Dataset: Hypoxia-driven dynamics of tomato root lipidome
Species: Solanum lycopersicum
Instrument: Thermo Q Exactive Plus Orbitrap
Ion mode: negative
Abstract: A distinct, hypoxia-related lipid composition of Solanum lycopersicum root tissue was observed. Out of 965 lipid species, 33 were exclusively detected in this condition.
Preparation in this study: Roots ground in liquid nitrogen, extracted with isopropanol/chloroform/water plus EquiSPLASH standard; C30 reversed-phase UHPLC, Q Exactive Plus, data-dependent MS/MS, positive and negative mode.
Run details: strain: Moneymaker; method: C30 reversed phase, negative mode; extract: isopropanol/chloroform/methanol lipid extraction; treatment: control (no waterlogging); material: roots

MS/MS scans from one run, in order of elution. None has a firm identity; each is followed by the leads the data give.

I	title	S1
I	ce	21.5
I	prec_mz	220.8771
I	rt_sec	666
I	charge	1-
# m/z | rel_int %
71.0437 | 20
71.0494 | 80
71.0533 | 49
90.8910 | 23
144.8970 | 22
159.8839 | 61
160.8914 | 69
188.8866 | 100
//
Likely inorganic or metal-containing ion. Confidence 0.80.

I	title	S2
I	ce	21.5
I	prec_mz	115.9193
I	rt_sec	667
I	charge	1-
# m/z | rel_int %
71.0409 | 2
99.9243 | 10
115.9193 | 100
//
Likely inorganic or metal-containing ion. A better scan would help confirm this. Confidence 0.78.

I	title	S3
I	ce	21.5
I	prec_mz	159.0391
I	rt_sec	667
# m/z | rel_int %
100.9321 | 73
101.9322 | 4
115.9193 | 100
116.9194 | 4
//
Likely inorganic or metal-containing ion. Confidence 0.80. The spectrum may be mixed.
